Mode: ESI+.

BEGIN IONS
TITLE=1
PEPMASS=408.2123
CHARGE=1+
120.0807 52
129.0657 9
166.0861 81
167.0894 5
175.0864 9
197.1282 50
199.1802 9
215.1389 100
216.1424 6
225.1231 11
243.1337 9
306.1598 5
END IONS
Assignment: [M+H]+ of C20H29N3O6; a weak lead is Glu-Ile-Phe, CCC(C)C(NC(=O)C(N)CCC(=O)O)C(=O)NC(Cc1ccccc1)C(=O)O or something close to it. Likely class: Polypeptides. Confidence 0.52. Retention 2.7 min.
Peak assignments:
  120.0807 C8H10N+
  129.0657 C5H9N2O2+
  166.0861 C9H12NO2+
  175.0864 C10H11N2O+
  197.1282 C10H17N2O2+
  199.1802 C11H23N2O+
  215.1389 C10H19N2O3+ loss of C10H11NO3
  225.1231 C11H17N2O3+ loss of C9H13NO3
  243.1337 C11H19N2O4+ loss of C9H11NO2
  306.1598 C19H20N3O+ loss of CH10O5
Candidates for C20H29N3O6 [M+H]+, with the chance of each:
  Glu-Leu-Phe, CC(C)CC(NC(=O)C(N)CCC(=O)O)C(=O)NC(Cc1ccccc1)C(=O)O (30%)
  Glu-Ile-Phe, CCC(C)C(NC(=O)C(N)CCC(=O)O)C(=O)NC(Cc1ccccc1)C(=O)O (28%)
  none of these (42%)

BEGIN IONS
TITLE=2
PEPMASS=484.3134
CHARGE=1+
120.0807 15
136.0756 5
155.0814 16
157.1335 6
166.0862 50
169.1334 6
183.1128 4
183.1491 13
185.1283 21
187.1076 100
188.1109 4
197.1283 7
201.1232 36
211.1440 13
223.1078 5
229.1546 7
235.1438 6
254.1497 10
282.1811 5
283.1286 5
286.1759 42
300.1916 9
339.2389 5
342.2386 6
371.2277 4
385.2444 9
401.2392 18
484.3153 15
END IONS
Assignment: Ion formula probably C23H42N5O6+. Confidence 0.72. Retention 2.7 min.
Peak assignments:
  120.0807 C8H10N+
  136.0756 C8H10NO+
  155.0814 C7H11N2O2+
  157.1335 C8H17N2O+
  166.0862 C9H12NO2+
  169.1334 C9H17N2O+
  183.1128 C9H15N2O2+
  183.1491 C10H19N2O+
  185.1283 C9H17N2O2+
  187.1076 C8H15N2O3+
  197.1283 C10H17N2O2+
  201.1232 C9H17N2O3+
  211.1440 C11H19N2O2+
  223.1078 C11H15N2O3+
  229.1546 C11H21N2O3+
  235.1438 C13H19N2O2+
  254.1497 C12H20N3O3+
  282.1811 C14H24N3O3+
  283.1286 C13H19N2O5+
  286.1759 C13H24N3O4+ loss of C10H18N2O2
  300.1916 C14H26N3O4+ loss of C9H16N2O2
  339.2389 C17H31N4O3+ loss of C6H11NO3
  342.2386 C17H32N3O4+ loss of C6H10N2O2
  371.2277 C17H31N4O5+ loss of C6H11NO
  385.2444 C18H33N4O5+ loss of C5H9NO
  401.2392 C18H33N4O6+ loss of C5H9N
  484.3153 precursor

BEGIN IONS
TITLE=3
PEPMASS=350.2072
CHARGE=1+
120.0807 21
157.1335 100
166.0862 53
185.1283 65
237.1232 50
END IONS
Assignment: [M+H]+ of C18H27N3O4; a weak lead is Ala-Leu-Phe, CC(C)CC(NC(=O)C(C)N)C(=O)NC(Cc1ccccc1)C(=O)O or something close to it. Likely class: Polypeptides. Confidence 0.51. Retention 2.7 min.
Peak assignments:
  120.0807 C8H10N+
  157.1335 C8H17N2O+ loss of C10H11NO3
  166.0862 C9H12NO2+ loss of C9H16N2O2
  185.1283 C9H17N2O2+ loss of C9H11NO2
  237.1232 C12H17N2O3+ loss of C6H11NO

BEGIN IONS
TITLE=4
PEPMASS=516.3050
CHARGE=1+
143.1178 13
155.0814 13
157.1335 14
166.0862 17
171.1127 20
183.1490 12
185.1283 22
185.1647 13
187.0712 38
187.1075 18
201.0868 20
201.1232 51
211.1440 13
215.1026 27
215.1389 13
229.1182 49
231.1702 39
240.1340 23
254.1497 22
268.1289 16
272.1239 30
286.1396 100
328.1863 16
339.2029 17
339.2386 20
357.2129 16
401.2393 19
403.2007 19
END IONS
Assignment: Ion C23H42N5O8+, likely [M+H]+ of C23H41N5O8; structure open. A better scan would help confirm this. Confidence 0.89. Retention 2.8 min.
Peak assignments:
  143.1178 C7H15N2O+
  155.0814 C7H11N2O2+
  157.1335 C8H17N2O+
  166.0862 C9H12NO2+
  171.1127 C8H15N2O2+
  183.1490 C10H19N2O+
  185.1283 C9H17N2O2+
  185.1647 C10H21N2O+
  187.0712 C7H11N2O4+
  187.1075 C8H15N2O3+
  201.0868 C8H13N2O4+
  201.1232 C9H17N2O3+
  211.1440 C11H19N2O2+
  215.1026 C9H15N2O4+
  215.1389 C10H19N2O3+
  229.1182 C10H17N2O4+
  231.1702 C11H23N2O3+
  240.1340 C11H18N3O3+
  254.1497 C12H20N3O3+
  268.1289 C12H18N3O4+
  272.1239 C11H18N3O5+
  286.1396 C12H20N3O5+
  328.1863 C15H26N3O5+ loss of C8H16N2O3
  357.2129 C16H29N4O5+ loss of C7H13NO3
  401.2393 C18H33N4O6+ loss of C5H9NO2

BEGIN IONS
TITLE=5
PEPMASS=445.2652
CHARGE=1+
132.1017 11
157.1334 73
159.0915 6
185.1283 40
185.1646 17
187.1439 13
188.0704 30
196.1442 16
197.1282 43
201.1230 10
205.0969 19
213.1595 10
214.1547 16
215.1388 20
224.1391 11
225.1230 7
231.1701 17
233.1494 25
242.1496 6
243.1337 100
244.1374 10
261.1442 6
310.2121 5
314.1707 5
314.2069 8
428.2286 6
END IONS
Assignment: Ion C20H37N4O7+, likely [M+H]+ of C20H36N4O7; structure open. Confidence 0.86. Retention 2.8 min.
Peak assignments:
  132.1017 C6H14NO2+
  157.1334 C8H17N2O+
  159.0915 C10H11N2+
  185.1283 C9H17N2O2+
  185.1646 C10H21N2O+
  187.1439 C9H19N2O2+
  188.0704 C11H10NO2+
  196.1442 C10H18N3O+
  197.1282 C10H17N2O2+
  201.1230 C9H17N2O3+
  205.0969 C11H13N2O2+
  213.1595 C11H21N2O2+
  214.1547 C10H20N3O2+
  215.1388 C10H19N2O3+
  224.1391 C11H18N3O2+
  225.1230 C11H17N2O3+
  231.1701 C11H23N2O3+
  233.1494 C10H21N2O4+
  242.1496 C11H20N3O3+
  243.1337 C11H19N2O4+
  261.1442 C11H21N2O5+ loss of C9H16N2O2
  310.2121 C16H28N3O3+ loss of C4H9NO4
  314.1707 C14H24N3O5+ loss of C6H13NO2
  314.2069 C15H28N3O4+ loss of C5H9NO3

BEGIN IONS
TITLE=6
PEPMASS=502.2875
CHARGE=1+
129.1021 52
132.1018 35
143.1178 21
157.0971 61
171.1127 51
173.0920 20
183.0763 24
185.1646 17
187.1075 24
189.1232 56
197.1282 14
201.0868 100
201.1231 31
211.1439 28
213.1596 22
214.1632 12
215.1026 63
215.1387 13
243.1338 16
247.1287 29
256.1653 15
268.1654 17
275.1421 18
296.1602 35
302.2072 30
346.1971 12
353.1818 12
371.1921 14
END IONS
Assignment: Ion formula probably C22H40N5O8+. Confidence 0.57. Retention 2.8 min.
Peak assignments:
  129.1021 C6H13N2O+
  132.1018 C6H14NO2+
  143.1178 C7H15N2O+
  157.0971 C7H13N2O2+
  171.1127 C8H15N2O2+
  173.0920 C7H13N2O3+
  183.0763 C8H11N2O3+
  185.1646 C10H21N2O+
  187.1075 C8H15N2O3+
  189.1232 C8H17N2O3+
  197.1282 C10H17N2O2+
  201.0868 C8H13N2O4+
  201.1231 C9H17N2O3+
  211.1439 C11H19N2O2+
  213.1596 C11H21N2O2+
  215.1026 C9H15N2O4+
  215.1387 C10H19N2O3+
  243.1338 C11H19N2O4+
  247.1287 C10H19N2O5+
  256.1653 C12H22N3O3+
  268.1654 C13H22N3O3+
  296.1602 C14H22N3O4+
  302.2072 C14H28N3O4+
  346.1971 C15H28N3O6+ loss of C7H12N2O2
  353.1818 C16H25N4O5+ loss of C6H15NO3
  371.1921 C16H27N4O6+ loss of C6H13NO2

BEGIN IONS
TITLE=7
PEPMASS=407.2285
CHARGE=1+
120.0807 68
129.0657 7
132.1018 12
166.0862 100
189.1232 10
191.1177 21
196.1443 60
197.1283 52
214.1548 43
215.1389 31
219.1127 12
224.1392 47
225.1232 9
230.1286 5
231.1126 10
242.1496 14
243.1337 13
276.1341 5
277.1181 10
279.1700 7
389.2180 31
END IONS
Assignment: [M+H]+ of C20H30N4O5; a weak lead is Gln-Leu-Phe, CC(C)CC(NC(=O)C(N)CCC(N)=O)C(=O)NC(Cc1ccccc1)C(=O)O or something close to it. Likely class: Polypeptides. Confidence 0.52. Retention 2.8 min.
Peak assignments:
  120.0807 C8H10N+
  129.0657 C5H9N2O2+
  132.1018 C6H14NO2+
  166.0862 C9H12NO2+
  189.1232 C8H17N2O3+
  191.1177 C11H15N2O+
  196.1443 C10H18N3O+
  197.1283 C10H17N2O2+
  214.1548 C10H20N3O2+ loss of C10H11NO3
  215.1389 C10H19N2O3+ loss of C10H12N2O2
  219.1127 C12H15N2O2+ loss of C8H16N2O3
  224.1392 C11H18N3O2+ loss of C9H13NO3
  225.1232 C11H17N2O3+ loss of C9H14N2O2
  230.1286 C13H16N3O+ loss of C7H15NO4
  231.1126 C13H15N2O2+ loss of C7H16N2O3
  242.1496 C11H20N3O3+ loss of C9H11NO2
  243.1337 C11H19N2O4+ loss of C9H12N2O
  276.1341 C14H18N3O3+ loss of C6H13NO2
  277.1181 C14H17N2O4+ loss of C6H14N2O
  279.1700 C15H23N2O3+ loss of C5H8N2O2
  389.2180 C20H29N4O4+ loss of H2O
Candidates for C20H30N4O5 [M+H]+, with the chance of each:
  Gln-Leu-Phe, CC(C)CC(NC(=O)C(N)CCC(N)=O)C(=O)NC(Cc1ccccc1)C(=O)O (23%)
  Gln-Ile-Phe, CCC(C)C(NC(=O)C(N)CCC(N)=O)C(=O)NC(Cc1ccccc1)C(=O)O (11%)
  none of these (66%)

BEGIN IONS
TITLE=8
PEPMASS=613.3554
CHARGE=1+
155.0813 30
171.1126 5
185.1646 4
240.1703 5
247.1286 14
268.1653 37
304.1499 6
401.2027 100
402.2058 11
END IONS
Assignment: Ion C28H49N6O9+, likely [M+H]+ of C28H48N6O9; structure open. A better scan would help confirm this. Confidence 0.86. Retention 2.8 min.
Peak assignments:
  155.0813 C7H11N2O2+
  171.1126 C8H15N2O2+
  185.1646 C10H21N2O+
  240.1703 C12H22N3O2+
  247.1286 C10H19N2O5+
  268.1653 C13H22N3O3+
  304.1499 C12H22N3O6+
  401.2027 C17H29N4O7+

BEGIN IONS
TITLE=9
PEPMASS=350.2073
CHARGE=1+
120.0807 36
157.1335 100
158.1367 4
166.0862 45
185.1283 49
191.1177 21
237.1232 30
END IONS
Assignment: [M+H]+ of C18H27N3O4; a weak lead is Ala-Leu-Phe, CC(C)CC(NC(=O)C(C)N)C(=O)NC(Cc1ccccc1)C(=O)O or something close to it. Likely class: Polypeptides. Confidence 0.51. Retention 2.8 min.
Peak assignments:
  120.0807 C8H10N+
  157.1335 C8H17N2O+ loss of C10H11NO3
  166.0862 C9H12NO2+ loss of C9H16N2O2
  185.1283 C9H17N2O2+ loss of C9H11NO2
  191.1177 C11H15N2O+ loss of C7H13NO3
  237.1232 C12H17N2O3+ loss of C6H11NO

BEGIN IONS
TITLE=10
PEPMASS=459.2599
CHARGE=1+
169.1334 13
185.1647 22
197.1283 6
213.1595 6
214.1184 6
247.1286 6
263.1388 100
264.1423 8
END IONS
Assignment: Ion C24H35N4O5+, likely [M+H]+ of C24H34N4O5; structure open. Likely class: Polypeptides. A better scan would help confirm this. Confidence 0.81. Retention 2.9 min.
Peak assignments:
  169.1334 C9H17N2O+
  185.1647 C10H21N2O+
  197.1283 C10H17N2O2+
  213.1595 C11H21N2O2+
  214.1184 C9H16N3O3+
  247.1286 C10H19N2O5+
  263.1388 C14H19N2O3+ loss of C10H16N2O2
Candidates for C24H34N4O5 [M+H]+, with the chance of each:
  CC(C)C(N)C(=O)N1CCCC1C(=O)N1CCCC1C(=O)NC(Cc1ccccc1)C(=O)O (in silico) (17%)
  none of these (83%)

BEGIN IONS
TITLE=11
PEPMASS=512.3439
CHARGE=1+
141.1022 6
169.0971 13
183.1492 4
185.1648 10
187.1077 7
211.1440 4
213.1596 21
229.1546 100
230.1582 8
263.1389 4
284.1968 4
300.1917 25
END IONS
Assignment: Ion C25H46N5O6+, likely [M+H]+ of C25H45N5O6; structure open. Likely class: Polypeptides. Confidence 0.81. Retention 2.9 min.
Peak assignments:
  141.1022 C7H13N2O+
  169.0971 C8H13N2O2+
  183.1492 C10H19N2O+
  185.1648 C10H21N2O+
  187.1077 C8H15N2O3+
  211.1440 C11H19N2O2+
  213.1596 C11H21N2O2+
  229.1546 C11H21N2O3+
  263.1389 C14H19N2O3+
  284.1968 C14H26N3O3+
  300.1917 C14H26N3O4+
Candidates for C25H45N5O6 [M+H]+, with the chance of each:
  CCC(C)C(N)C(=O)NC(C(=O)NC(C)C(=O)N1CCCC1C(=O)NC(C(=O)O)C(C)CC)C(C)C (in silico) (11%)
  CC(C)CC(N)C(=O)NC(C(=O)NC(C)C(=O)N1CCCC1C(=O)NC(CC(C)C)C(=O)O)C(C)C (in silico) (3%)
  none of these (86%)

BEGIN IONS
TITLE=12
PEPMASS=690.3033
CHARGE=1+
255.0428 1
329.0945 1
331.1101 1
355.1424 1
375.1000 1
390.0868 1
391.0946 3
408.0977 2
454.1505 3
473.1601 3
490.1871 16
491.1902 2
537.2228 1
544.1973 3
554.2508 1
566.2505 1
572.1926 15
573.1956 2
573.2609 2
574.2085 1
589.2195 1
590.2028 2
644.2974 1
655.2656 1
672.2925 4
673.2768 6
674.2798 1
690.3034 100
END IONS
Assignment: Precursor loses NH3 to 673.2768, H2O to 672.2925. Ranked ion formulas (unconfirmed): C37H44N3O10+, score 0.41. Retention 2.9 min.

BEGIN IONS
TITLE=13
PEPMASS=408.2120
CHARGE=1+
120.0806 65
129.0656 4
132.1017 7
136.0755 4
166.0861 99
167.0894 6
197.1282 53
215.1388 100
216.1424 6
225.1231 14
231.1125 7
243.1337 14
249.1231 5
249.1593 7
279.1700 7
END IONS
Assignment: [M+H]+ of C20H29N3O6; a weak lead is Glu-Leu-Phe, CC(C)CC(NC(=O)C(N)CCC(=O)O)C(=O)NC(Cc1ccccc1)C(=O)O or something close to it. Likely class: Polypeptides. Confidence 0.52. Retention 2.9 min.
Peak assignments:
  120.0806 C8H10N+
  129.0656 C5H9N2O2+
  132.1017 C6H14NO2+
  136.0755 C8H10NO+
  166.0861 C9H12NO2+
  197.1282 C10H17N2O2+
  215.1388 C10H19N2O3+ loss of C10H11NO3
  225.1231 C11H17N2O3+ loss of C9H13NO3
  231.1125 C13H15N2O2+ loss of C7H15NO4
  243.1337 C11H19N2O4+ loss of C9H11NO2
  249.1231 C13H17N2O3+ loss of C7H13NO3
  249.1593 C14H21N2O2+ loss of C6H9NO4
  279.1700 C15H23N2O3+ loss of C5H7NO3
Candidates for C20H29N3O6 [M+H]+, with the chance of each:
  Glu-Leu-Phe, CC(C)CC(NC(=O)C(N)CCC(=O)O)C(=O)NC(Cc1ccccc1)C(=O)O (27%)
  none of these (73%)

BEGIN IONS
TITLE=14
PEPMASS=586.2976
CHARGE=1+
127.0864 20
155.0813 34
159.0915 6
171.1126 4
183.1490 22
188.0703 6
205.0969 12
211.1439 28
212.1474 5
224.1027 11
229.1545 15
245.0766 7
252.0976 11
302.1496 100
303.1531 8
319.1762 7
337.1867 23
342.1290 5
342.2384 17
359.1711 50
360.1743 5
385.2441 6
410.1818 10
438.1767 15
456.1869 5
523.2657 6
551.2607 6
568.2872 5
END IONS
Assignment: Ion formula probably C28H40N7O7+. Confidence 0.56. Retention 2.9 min.
Peak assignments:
  127.0864 C6H11N2O+
  155.0813 C7H11N2O2+
  159.0915 C10H11N2+
  171.1126 C8H15N2O2+
  183.1490 C10H19N2O+
  188.0703 C11H10NO2+
  205.0969 C11H13N2O2+
  211.1439 C11H19N2O2+
  224.1027 C10H14N3O3+
  229.1545 C11H21N2O3+
  245.0766 C9H13N2O6+
  252.0976 C11H14N3O4+
  302.1496 C16H20N3O3+
  337.1867 C16H25N4O4+
  359.1711 C18H23N4O4+
  385.2441 C18H33N4O5+
  410.1818 C21H24N5O4+ loss of C7H16N2O3
  438.1767 C22H24N5O5+ loss of C6H16N2O2
  456.1869 C22H26N5O6+ loss of C6H14N2O
  523.2657 C27H35N6O5+ loss of CH5NO2
  551.2607 C28H35N6O6+ loss of H2O + NH3
  568.2872 C28H38N7O6+ loss of H2O

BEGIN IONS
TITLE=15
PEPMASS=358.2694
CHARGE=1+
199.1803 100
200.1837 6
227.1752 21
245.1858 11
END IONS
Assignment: Ion C18H36N3O4+, likely [M+H]+ of C18H35N3O4; structure open. Confidence 0.99. Retention 2.9 min.
Peak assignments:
  199.1803 C11H23N2O+ loss of C7H13NO3
  227.1752 C12H23N2O2+ loss of C6H13NO2
  245.1858 C12H25N2O3+ loss of C6H11NO
Candidates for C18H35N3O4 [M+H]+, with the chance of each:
  Leu-leu-leu, CC(C)CC(N)C(=O)NC(CC(C)C)C(=O)NC(CC(C)C)C(=O)O (17%)
  Ile-Ile-Ile, CCC(C)C(N)C(=O)NC(C(=O)NC(C(=O)O)C(C)CC)C(C)CC (3%)
  none of these (80%)

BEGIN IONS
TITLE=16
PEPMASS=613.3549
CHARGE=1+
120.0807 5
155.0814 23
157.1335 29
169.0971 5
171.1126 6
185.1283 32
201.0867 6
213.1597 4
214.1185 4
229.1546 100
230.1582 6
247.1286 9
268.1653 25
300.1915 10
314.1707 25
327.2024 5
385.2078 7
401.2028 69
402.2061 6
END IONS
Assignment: Ion C28H49N6O9+, likely [M+H]+ of C28H48N6O9; structure open. A better scan would help confirm this. Confidence 0.84. Retention 2.9 min.
Peak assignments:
  120.0807 C8H10N+
  155.0814 C7H11N2O2+
  157.1335 C8H17N2O+
  169.0971 C8H13N2O2+
  171.1126 C8H15N2O2+
  185.1283 C9H17N2O2+
  201.0867 C8H13N2O4+
  213.1597 C11H21N2O2+
  214.1185 C9H16N3O3+
  229.1546 C11H21N2O3+
  247.1286 C10H19N2O5+
  268.1653 C13H22N3O3+
  300.1915 C14H26N3O4+
  314.1707 C14H24N3O5+
  385.2078 C17H29N4O6+
  401.2028 C17H29N4O7+

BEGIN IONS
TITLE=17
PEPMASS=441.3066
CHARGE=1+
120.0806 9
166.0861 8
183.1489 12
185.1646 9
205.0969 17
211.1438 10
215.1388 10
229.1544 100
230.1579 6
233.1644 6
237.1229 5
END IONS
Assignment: Ion C22H41N4O5+, likely [M+H]+ of C22H40N4O5; structure open. Confidence 0.84. Retention 3.0 min.
Peak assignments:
  120.0806 C8H10N+
  166.0861 C9H12NO2+
  183.1489 C10H19N2O+
  185.1646 C10H21N2O+
  205.0969 C11H13N2O2+
  211.1438 C11H19N2O2+
  215.1388 C10H19N2O3+
  229.1544 C11H21N2O3+
  233.1644 C14H21N2O+
  237.1229 C12H17N2O3+

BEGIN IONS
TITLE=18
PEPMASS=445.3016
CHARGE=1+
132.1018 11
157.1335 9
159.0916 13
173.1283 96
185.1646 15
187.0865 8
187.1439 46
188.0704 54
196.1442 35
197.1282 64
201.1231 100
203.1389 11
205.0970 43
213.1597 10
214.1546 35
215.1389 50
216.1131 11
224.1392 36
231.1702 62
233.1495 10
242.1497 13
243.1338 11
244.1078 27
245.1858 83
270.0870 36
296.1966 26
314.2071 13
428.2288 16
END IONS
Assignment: Ion formula probably C21H41N4O6+. Confidence 0.59. Retention 3.0 min.
Peak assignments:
  132.1018 C6H14NO2+
  157.1335 C8H17N2O+
  159.0916 C10H11N2+
  173.1283 C8H17N2O2+
  185.1646 C10H21N2O+
  187.0865 C11H11N2O+
  187.1439 C9H19N2O2+
  188.0704 C11H10NO2+
  196.1442 C10H18N3O+
  197.1282 C10H17N2O2+
  201.1231 C9H17N2O3+
  203.1389 C9H19N2O3+
  205.0970 C11H13N2O2+
  213.1597 C11H21N2O2+
  214.1546 C10H20N3O2+
  215.1389 C10H19N2O3+
  216.1131 C12H14N3O+
  224.1392 C11H18N3O2+
  231.1702 C11H23N2O3+
  233.1495 C10H21N2O4+
  242.1497 C11H20N3O3+
  243.1338 C11H19N2O4+
  244.1078 C13H14N3O2+
  245.1858 C12H25N2O3+
  296.1966 C15H26N3O3+ loss of C6H15NO3
  314.2071 C15H28N3O4+ loss of C6H13NO2

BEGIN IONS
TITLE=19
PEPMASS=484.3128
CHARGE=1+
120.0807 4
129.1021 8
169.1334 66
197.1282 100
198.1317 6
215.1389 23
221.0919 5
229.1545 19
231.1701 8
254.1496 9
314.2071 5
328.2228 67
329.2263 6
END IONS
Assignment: Ion C23H42N5O6+, likely [M+H]+ of C23H41N5O6; structure open. Confidence 0.71. Retention 3.0 min.
Peak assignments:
  120.0807 C8H10N+
  129.1021 C6H13N2O+
  169.1334 C9H17N2O+
  197.1282 C10H17N2O2+
  215.1389 C10H19N2O3+
  221.0919 C11H13N2O3+
  229.1545 C11H21N2O3+
  231.1701 C11H23N2O3+
  254.1496 C12H20N3O3+
  314.2071 C15H28N3O4+ loss of C8H14N2O2
  328.2228 C16H30N3O4+ loss of C7H12N2O2

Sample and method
Organism or sample type: Streptomyces sp.
Acquired on: Q Exactive
Study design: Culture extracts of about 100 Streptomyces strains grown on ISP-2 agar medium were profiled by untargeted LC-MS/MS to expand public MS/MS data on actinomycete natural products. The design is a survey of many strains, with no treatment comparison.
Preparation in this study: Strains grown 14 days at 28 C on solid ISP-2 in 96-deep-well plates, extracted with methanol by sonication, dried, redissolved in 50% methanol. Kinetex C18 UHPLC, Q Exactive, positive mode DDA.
Extract: methanol
Medium: ISP-2 agar
Material: culture extract
Time: 14 days
Method: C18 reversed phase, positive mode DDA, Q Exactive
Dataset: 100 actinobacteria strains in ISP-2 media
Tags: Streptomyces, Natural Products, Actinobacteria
